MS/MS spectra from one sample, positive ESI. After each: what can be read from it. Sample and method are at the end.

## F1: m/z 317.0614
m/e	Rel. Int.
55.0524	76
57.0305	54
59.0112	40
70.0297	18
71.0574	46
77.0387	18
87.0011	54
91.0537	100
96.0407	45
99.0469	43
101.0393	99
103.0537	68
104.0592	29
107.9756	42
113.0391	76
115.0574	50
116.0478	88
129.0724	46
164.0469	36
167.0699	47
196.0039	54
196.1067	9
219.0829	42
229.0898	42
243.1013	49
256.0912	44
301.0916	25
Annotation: Tentative composition C14H14NaO7+. Another ion of the same compound would help confirm this. Eluted at 74 s.

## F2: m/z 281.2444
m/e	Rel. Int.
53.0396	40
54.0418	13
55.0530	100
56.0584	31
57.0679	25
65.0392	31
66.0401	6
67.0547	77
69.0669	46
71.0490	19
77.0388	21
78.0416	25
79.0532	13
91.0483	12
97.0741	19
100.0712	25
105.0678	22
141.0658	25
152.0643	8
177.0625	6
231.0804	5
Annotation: Ion C18H33O2+, likely [M+H]+ of C18H32O2; structure open. Confidence 0.74. Eluted at 159 s.
Peak assignments: 53.0396 C4H5+; 55.0530 C4H7+; 65.0392 C5H5+; 67.0547 C5H7+; 71.0490 C4H7O+; 77.0388 C6H5+; 79.0532 C6H7+

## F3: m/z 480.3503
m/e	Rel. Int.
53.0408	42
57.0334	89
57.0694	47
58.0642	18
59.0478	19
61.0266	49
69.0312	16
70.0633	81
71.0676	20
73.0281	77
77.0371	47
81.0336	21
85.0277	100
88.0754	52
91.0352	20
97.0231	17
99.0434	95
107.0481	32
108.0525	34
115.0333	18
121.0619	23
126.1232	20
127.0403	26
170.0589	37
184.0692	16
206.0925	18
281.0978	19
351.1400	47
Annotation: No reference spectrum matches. Tentative formulas, best first: C24H50NO8+, score 0.45. Low-mass fragments fit 88.0754 C4H10NO+, 73.0281 C3H5O2+, 70.0633 C4H8N+, 61.0266 C2H5O2+, 59.0478 C3H7O+, 58.0642 C3H8N+, 57.0694 C4H9+, 57.0334 C3H5O+. Possible markers: 70.0633 (proline immonium). Eluted at 111 s.

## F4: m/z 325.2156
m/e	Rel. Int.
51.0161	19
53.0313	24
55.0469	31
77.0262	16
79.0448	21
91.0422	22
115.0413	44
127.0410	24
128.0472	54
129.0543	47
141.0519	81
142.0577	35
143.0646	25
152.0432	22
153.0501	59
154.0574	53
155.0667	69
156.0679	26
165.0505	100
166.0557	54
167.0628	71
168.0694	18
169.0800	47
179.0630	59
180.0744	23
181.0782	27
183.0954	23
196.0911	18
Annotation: Composition C22H29O2+; not identified further. This scan alone may not settle the call. Much of the strong signal is not assigned to this ion. Eluted at 99 s.

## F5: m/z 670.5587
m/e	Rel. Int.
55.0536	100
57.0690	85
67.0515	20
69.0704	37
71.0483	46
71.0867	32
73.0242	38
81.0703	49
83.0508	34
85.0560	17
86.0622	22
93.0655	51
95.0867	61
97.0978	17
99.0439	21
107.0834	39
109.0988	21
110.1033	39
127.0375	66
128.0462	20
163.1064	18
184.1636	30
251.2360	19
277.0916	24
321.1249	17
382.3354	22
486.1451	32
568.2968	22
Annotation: Tentative composition C39H76NO7+. Eluted at 206 s.

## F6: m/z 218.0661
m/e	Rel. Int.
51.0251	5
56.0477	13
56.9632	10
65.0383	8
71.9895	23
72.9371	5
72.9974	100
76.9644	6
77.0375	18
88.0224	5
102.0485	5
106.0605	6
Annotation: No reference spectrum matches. Tentative formulas, best first: C9H16NOS2+, score 0.30. Low-mass fragments fit 56.0477 C3H6N+. Eluted at 45 s.

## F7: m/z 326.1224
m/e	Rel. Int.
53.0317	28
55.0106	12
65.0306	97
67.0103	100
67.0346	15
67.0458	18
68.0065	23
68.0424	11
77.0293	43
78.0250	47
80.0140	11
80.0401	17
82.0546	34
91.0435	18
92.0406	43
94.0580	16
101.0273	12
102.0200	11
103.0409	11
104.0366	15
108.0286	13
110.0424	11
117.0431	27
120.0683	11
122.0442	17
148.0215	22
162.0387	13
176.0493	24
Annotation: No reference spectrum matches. No confident formula. Low-mass fragments fit 80.0140 C4H2NO+. Eluted at 70 s.

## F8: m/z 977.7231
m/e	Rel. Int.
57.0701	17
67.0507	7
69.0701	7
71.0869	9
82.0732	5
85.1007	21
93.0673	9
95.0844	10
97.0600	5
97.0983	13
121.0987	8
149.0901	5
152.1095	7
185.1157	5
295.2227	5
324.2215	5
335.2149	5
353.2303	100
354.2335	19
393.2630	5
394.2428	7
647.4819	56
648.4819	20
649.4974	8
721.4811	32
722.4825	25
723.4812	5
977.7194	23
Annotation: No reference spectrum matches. No confident formula. Low-mass fragments fit 85.1007 C6H13+, 71.0869 C5H11+, 69.0701 C5H9+, 57.0701 C4H9+. Eluted at 209 s.

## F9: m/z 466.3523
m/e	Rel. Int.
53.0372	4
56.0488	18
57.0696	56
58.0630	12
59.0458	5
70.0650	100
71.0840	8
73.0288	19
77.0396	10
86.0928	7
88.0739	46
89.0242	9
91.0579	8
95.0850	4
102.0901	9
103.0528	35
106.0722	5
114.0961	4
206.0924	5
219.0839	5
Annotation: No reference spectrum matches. Tentative formulas, best first: C27H48NO5+, score 0.67; C24H52NO5S+, score 0.09. If right, neutral C27H47NO5, [M+H]+. Under C27H48NO5+: fragments: 103.0528 C8H7+, 102.0901 C5H12NO+, 95.0850 C7H11+, 89.0242 C3H5O3+, 88.0739 C4H10NO+, 77.0396 C6H5+, 73.0288 C3H5O2+, 71.0840 C5H11+, 70.0650 C4H8N+, 57.0696 C4H9+, 56.0488 C3H6N+, 53.0372 C4H5+. Eluted at 142 s.

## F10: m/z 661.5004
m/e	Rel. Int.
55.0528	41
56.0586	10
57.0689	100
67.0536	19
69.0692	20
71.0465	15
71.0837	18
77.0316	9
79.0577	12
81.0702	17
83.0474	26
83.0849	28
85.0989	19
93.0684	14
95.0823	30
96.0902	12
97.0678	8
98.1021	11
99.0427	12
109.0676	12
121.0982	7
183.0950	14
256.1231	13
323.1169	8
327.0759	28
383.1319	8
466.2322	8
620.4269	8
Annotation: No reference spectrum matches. No confident formula. Low-mass fragments fit 83.0849 C6H11+, 81.0702 C6H9+, 71.0837 C5H11+, 69.0692 C5H9+, 57.0689 C4H9+, 55.0528 C4H7+. Eluted at 210 s.

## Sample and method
Organism: Antarctic bacteria
Instrument: Agilent QTOF
Study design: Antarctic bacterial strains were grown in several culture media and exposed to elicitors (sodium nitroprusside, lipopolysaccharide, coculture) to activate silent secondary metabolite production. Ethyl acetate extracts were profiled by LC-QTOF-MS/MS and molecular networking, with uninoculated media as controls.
This injection: medium: CGA
Study: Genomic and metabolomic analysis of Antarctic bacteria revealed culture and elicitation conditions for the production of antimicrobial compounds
